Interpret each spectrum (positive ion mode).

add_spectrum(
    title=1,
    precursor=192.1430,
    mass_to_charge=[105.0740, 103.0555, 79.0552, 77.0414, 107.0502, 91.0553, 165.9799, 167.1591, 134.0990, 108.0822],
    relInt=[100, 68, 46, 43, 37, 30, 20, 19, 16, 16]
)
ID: Ranked ion formulas (unconfirmed): C9H22NOS+ 0.23. RT = 104 s

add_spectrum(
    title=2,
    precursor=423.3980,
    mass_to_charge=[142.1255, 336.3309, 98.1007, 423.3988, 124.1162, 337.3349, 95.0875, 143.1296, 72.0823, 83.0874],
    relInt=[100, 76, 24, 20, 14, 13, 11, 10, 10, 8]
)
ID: Ion C26H51N2O2+, likely [M+H]+ of C26H50N2O2; structure open. Some main peaks are unassigned, so the spectrum may be mixed. RT = 105 s

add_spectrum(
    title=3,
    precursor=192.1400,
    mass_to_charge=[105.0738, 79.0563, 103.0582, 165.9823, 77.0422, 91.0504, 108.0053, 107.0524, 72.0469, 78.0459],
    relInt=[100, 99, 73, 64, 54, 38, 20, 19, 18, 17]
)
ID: Tentative composition C12H18NO+. Some main peaks are unassigned, so the spectrum may be mixed. RT = 105 s

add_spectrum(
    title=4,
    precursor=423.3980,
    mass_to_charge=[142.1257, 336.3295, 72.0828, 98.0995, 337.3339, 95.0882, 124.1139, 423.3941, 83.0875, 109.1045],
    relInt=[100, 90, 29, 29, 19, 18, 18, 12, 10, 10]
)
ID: Ion C26H51N2O2+, likely [M+H]+ of C26H50N2O2; structure open. Some main peaks are unassigned, so the spectrum may be mixed. RT = 105 s

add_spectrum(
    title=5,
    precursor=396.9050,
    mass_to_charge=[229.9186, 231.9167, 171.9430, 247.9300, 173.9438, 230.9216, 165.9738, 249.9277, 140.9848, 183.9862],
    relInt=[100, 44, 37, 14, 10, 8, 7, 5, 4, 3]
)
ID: Likely inorganic or metal-containing ion. RT = 105 s

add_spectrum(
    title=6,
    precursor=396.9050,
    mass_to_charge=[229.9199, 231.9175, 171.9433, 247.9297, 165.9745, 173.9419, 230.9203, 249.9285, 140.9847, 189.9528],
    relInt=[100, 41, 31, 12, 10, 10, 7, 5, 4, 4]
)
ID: Likely inorganic or metal-containing ion. RT = 106 s

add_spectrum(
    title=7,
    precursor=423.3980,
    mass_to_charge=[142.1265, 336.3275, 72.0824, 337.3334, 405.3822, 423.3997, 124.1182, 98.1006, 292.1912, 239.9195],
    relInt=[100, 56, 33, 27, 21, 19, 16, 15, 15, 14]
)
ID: Ion C26H51N2O2+, likely [M+H]+ of C26H50N2O2; structure open. Some main peaks are unassigned, so the spectrum may be mixed. RT = 106 s

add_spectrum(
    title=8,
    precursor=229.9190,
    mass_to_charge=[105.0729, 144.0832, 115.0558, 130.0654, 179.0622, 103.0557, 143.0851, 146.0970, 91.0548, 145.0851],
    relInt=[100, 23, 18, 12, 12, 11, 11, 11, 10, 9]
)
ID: Not annotated. RT = 107 s

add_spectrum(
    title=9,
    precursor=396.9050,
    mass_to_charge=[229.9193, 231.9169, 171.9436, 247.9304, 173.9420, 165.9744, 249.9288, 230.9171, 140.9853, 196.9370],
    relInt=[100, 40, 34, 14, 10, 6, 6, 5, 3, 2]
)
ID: Likely inorganic or metal-containing ion. RT = 107 s

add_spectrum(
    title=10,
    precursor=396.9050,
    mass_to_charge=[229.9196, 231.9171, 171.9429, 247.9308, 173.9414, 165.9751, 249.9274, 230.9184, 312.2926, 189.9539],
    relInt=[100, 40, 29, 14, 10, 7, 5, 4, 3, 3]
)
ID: Likely inorganic or metal-containing ion. RT = 108 s

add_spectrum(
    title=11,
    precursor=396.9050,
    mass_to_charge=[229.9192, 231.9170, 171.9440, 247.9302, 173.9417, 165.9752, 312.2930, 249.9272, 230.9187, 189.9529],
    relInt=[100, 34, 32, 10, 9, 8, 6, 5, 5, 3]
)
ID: Likely inorganic or metal-containing ion. RT = 109 s

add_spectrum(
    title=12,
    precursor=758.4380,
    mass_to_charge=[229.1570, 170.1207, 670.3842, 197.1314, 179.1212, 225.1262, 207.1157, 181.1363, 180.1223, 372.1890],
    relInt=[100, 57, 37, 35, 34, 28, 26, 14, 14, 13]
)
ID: No confident match or formula. RT = 110 s

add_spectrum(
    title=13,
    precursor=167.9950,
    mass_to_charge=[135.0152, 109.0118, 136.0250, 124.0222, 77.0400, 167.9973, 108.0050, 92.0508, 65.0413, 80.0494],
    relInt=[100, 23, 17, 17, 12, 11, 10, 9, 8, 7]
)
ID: [M+H]+ of C7H5NS2; best candidate, uncertain: 2-Mercaptobenzothiazole, Sc1nc2ccccc2s1. A better scan would help confirm this. RT = 112 s.
Chance of each structure for C7H5NS2 [M+H]+: 54% 2-Mercaptobenzothiazole, Sc1nc2ccccc2s1 | 46% not listed
Fragment ions: 135.0152 C7H5NS+• | 124.0222 C6H6NS+ | 109.0118 C6H5S+ | 92.0508 C6H6N+ | 77.0400 C6H5+

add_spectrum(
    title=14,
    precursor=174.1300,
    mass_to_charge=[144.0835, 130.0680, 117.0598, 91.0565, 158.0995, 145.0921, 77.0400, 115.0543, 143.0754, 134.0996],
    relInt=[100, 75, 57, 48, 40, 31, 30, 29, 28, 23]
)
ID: Tentative composition C12H16N+. A better scan would help confirm this. Some main peaks are unassigned, so the spectrum may be mixed. RT = 113 s

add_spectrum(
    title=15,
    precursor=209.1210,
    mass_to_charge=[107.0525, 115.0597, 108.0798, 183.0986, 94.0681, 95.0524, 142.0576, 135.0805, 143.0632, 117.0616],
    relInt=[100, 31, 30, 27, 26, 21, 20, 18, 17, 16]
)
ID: No annotation. RT = 114 s

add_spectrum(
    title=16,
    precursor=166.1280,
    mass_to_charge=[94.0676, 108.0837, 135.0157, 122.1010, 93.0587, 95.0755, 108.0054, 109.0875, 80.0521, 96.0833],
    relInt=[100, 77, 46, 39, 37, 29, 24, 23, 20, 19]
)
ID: Not annotated. RT = 115 s

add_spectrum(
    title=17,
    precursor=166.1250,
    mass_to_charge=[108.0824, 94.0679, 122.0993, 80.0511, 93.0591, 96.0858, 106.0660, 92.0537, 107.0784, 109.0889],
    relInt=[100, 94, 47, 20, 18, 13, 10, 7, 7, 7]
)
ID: Tentative composition C10H16NO+. Some main peaks are unassigned, so the spectrum may be mixed. RT = 117 s

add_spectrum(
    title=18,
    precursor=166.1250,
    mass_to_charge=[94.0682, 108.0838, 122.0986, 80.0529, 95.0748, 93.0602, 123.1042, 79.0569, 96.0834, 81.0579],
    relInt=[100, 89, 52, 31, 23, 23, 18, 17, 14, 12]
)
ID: Tentative composition C10H16NO+. Some main peaks are unassigned, so the spectrum may be mixed. RT = 117 s

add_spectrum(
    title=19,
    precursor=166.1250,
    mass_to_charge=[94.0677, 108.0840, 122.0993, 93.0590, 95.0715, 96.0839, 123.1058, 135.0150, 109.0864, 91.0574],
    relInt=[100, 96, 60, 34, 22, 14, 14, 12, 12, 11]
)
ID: Tentative composition C10H16NO+. Some main peaks are unassigned, so the spectrum may be mixed. RT = 118 s

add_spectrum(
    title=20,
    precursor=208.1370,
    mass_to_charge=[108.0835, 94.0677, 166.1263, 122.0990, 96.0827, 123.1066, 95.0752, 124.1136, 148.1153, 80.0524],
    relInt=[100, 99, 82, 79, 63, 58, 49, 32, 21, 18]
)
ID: Mass differences fit C2H2O to 166.1263, C2H4O2 to 148.1153. RT = 118 s

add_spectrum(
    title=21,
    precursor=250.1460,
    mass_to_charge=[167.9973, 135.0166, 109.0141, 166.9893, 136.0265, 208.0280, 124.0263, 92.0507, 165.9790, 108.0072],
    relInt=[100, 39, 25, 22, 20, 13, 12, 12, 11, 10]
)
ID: Tentative composition C14H20NO3+. Some main peaks are unassigned, so the spectrum may be mixed. RT = 120 s

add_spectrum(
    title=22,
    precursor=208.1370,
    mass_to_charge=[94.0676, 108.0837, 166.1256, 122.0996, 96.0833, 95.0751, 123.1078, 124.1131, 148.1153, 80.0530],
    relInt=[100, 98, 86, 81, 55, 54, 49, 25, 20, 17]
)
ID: Mass differences fit C2H2O to 166.1256, C2H4O2 to 148.1153. RT = 120 s

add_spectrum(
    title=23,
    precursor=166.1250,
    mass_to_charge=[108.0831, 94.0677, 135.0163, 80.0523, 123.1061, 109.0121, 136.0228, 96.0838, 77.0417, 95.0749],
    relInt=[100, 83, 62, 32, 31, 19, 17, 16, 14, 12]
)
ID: Tentative composition C10H16NO+. Some main peaks are unassigned, so the spectrum may be mixed. RT = 121 s

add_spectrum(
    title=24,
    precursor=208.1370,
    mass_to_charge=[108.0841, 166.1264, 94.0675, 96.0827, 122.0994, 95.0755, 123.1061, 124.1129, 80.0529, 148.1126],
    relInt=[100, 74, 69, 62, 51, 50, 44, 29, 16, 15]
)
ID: Mass differences fit C2H2O to 166.1264. RT = 121 s

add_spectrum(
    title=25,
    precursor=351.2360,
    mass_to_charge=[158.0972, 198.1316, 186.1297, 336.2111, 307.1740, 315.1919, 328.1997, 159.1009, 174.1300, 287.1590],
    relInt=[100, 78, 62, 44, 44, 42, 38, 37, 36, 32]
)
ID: No annotation. RT = 121 s

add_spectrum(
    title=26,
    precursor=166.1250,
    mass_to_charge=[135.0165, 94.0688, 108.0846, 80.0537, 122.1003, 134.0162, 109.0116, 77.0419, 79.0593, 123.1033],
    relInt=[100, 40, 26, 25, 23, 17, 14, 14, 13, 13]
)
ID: Tentative composition C10H16NO+. Some main peaks are unassigned, so the spectrum may be mixed. RT = 122 s

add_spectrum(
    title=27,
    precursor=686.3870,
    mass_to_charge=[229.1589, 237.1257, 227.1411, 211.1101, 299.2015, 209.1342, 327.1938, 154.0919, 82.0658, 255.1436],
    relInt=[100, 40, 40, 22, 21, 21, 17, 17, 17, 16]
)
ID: By mass alone: 82.0658 C5H8N+. RT = 123 s

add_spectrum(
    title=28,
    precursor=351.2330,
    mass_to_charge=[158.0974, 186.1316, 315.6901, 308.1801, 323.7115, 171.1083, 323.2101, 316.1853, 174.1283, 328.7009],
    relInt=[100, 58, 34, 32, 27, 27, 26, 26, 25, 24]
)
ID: By mass alone: 174.1283 C12H16N+, 158.0974 C11H12N+. RT = 123 s

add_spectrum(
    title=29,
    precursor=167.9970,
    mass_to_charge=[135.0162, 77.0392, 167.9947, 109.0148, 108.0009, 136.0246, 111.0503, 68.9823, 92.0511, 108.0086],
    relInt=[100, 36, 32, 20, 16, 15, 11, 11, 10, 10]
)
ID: Unassigned. RT = 124 s

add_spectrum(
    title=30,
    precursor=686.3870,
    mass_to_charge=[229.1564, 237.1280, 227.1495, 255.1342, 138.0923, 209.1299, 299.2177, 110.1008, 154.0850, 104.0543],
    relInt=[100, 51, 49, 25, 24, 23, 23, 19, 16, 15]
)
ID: By mass alone: 138.0923 C8H12NO+. RT = 124 s

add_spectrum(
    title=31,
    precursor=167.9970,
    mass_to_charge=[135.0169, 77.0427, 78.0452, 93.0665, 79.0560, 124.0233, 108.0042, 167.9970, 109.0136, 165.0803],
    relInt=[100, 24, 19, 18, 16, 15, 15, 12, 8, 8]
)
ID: No annotation. RT = 124 s

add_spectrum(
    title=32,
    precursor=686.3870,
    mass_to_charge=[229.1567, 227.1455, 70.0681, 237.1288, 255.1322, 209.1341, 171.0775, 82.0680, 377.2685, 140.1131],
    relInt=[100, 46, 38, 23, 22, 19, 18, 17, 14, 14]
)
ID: By mass alone: 171.0775 C7H11N2O3+. RT = 125 s

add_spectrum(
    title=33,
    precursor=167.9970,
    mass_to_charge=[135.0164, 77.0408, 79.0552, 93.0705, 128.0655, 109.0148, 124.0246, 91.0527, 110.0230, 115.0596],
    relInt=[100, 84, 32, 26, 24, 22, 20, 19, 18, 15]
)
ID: Unassigned. RT = 125 s

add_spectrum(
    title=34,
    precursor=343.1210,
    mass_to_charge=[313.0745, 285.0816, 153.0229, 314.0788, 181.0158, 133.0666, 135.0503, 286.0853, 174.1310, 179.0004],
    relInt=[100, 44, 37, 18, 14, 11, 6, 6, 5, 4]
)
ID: Ion formula C19H19O6+; adduct and structure open. A better scan would help confirm this. Some main peaks are unassigned, so the spectrum may be mixed. RT = 125 s

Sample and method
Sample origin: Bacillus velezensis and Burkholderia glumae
Acquired on: Xevo G2 Q-Tof
Preparation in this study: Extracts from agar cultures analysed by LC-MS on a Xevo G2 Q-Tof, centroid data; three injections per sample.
Setting: co-culture zone, pathogen side
Treatment: co-culture with B. glumae
Study: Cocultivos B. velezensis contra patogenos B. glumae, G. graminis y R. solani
